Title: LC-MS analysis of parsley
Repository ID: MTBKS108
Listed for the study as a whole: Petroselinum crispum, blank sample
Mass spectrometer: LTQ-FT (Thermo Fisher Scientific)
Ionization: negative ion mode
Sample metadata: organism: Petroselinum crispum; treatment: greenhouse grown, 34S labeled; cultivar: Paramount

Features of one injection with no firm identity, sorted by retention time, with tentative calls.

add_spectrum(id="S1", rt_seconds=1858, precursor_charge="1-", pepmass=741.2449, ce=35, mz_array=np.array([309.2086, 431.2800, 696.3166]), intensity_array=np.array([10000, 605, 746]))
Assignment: Candidate ion formulas, none certain: C24H46N4O20P- (score 0.39, explains 66%).

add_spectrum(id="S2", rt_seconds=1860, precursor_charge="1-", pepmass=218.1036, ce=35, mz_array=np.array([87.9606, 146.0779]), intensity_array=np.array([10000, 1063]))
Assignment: Ion formula probably C9H16NO5-. Much of the strong signal is not assigned to this ion.

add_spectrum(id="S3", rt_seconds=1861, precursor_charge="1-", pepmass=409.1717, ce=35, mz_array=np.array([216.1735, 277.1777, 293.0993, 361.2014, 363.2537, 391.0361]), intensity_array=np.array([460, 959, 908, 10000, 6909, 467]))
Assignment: Ion formula probably C17H29O11-. A better scan would help confirm this. Much of the strong signal is not assigned to this ion.
